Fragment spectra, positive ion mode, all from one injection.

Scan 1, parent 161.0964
161.096=0.667 <precursor>
159.123=0.050
154.986=0.034
152.961=0.037
141.064=0.042
131.085=0.103 <C10H11+>
130.076=0.086
129.071=1.000 <C10H9+>
129.036=0.027
128.061=0.075
117.073=0.033
113.962=0.046
97.970=0.032
91.051=0.044
ID: Likely formula C11H12O ([M+H]+, ion C11H13O+). A better scan would help confirm this. Retention 157 s.
Chance of each structure for C11H12O [M+H]+: 1-methoxy-6-methyl-1H-indene, COC1C=Cc2ccc(C)cc21 0.14; 2-(2,3-dihydro-1H-inden-4-yl)oxirane, c1cc2c(c(C3CO3)c1)CCC2 0.03; something else 0.83

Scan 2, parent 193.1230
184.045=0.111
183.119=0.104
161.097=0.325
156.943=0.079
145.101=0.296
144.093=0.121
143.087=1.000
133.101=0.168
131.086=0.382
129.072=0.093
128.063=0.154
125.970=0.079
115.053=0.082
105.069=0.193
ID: Composition C12H17O2+; not identified further. A better scan would help confirm this. Retention 160 s.

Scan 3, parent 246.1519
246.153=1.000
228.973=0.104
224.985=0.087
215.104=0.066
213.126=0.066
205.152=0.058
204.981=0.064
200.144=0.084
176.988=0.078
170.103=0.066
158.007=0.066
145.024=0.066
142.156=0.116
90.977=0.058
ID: Composition C12H24NO2S+; not identified further. A better scan would help confirm this. Retention 168 s.

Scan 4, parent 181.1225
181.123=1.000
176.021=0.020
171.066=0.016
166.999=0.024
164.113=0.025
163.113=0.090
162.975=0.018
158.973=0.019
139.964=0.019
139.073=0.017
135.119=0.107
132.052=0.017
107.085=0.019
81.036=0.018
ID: Likely formula C11H16O2 ([M+H]+, ion C11H17O2+). Retention 175 s.

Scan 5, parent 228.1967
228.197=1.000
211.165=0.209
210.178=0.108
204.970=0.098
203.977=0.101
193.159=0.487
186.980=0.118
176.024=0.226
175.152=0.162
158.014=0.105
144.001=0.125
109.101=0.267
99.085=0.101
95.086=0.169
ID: Tentative composition C13H26NO2+. Retention 179 s.

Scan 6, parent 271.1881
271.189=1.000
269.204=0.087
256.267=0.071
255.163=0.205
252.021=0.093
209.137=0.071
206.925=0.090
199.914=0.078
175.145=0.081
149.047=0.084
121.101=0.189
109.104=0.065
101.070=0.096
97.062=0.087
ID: Fragments with one fitting formula: 121.101 C9H13+. No formula scored well. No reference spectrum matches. Retention 182 s.

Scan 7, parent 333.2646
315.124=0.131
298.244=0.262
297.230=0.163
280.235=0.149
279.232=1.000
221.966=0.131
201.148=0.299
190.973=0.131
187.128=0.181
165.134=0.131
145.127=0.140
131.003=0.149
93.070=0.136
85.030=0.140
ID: Tentative composition C18H37O5+. A better scan would help confirm this. Much of the strong signal is not assigned to this ion. Retention 189 s.

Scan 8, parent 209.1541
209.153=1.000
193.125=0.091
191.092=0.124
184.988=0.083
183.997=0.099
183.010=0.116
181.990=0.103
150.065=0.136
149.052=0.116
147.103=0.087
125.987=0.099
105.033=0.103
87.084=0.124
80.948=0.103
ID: Tentative composition C13H21O2+. A better scan would help confirm this. Retention 194 s.

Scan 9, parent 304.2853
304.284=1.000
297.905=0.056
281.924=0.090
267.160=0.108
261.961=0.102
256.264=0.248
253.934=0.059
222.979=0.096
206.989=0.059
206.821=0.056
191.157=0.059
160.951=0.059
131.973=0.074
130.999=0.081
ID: Tentative composition C17H38NO3+. A better scan would help confirm this. Retention 198 s.

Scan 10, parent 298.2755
293.895=0.081
289.131=0.087
281.266=0.501
280.262=1.000 <C18H34NO+>
279.773=0.087
250.917=0.087
239.008=0.087
238.044=0.093
234.855=0.099
209.017=0.077
196.931=0.081
152.063=0.077
135.114=0.084
97.102=0.099
ID: Tentative composition C18H36NO2+. Retention 203 s.

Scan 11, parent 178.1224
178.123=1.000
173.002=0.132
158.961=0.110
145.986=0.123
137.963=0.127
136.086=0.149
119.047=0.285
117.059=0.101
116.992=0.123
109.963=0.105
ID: Tentative composition C11H16NO+. Retention 203 s.

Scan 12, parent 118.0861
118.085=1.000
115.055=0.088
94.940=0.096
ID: Tentative composition C5H12NO2+. A better scan would help confirm this. Retention 205 s.

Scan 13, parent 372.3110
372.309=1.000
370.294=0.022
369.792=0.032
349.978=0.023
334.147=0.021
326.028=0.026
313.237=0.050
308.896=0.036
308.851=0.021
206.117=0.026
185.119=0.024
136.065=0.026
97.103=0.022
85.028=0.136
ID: Tentative composition C21H42NO4+. Retention 235 s.

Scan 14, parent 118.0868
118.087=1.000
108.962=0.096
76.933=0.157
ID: Tentative composition C5H12NO2+. A better scan would help confirm this. Retention 239 s.

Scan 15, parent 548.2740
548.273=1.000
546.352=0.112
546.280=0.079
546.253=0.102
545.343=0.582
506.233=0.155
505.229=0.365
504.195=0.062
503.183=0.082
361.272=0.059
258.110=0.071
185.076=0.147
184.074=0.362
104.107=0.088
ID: Composition C27H44NNaO7P+; not identified further. Another ion of the same compound would help confirm this. Retention 243 s.

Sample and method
Source: Mus musculus
MS platform: maXis
Health: autism spectrum disorder model
Project: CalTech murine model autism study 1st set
